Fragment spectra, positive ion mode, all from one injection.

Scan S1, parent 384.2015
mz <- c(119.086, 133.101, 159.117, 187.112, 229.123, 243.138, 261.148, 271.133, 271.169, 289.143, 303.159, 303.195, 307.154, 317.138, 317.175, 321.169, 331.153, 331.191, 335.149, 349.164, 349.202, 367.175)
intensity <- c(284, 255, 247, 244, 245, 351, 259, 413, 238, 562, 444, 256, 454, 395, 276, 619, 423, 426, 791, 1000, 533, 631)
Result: Low-mass fragments fit 159.117 C12H15+, 133.101 C10H13+, 119.086 C9H11+. Elutes at 451 s.

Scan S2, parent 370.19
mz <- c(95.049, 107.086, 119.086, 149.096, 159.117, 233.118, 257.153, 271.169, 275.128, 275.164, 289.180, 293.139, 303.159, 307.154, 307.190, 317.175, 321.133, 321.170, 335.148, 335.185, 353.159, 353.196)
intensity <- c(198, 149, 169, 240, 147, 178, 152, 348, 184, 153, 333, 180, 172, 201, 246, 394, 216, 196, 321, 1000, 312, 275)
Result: Low-mass fragments fit 159.117 C12H15+, 149.096 C10H13O+, 119.086 C9H11+, 107.086 C8H11+, 95.049 C6H7O+. Elutes at 446 s.

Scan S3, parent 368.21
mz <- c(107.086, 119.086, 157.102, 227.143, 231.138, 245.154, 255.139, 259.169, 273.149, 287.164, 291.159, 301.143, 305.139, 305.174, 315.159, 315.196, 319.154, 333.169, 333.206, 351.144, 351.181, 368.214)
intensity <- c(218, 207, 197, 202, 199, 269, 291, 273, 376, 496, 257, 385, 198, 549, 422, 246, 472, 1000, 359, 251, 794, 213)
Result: Likely calcium adduct ion: CaC18H34NO4+. Elutes at 462 s.

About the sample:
Source given for the study: environmental samples
Acquired on: Q Exactive
Run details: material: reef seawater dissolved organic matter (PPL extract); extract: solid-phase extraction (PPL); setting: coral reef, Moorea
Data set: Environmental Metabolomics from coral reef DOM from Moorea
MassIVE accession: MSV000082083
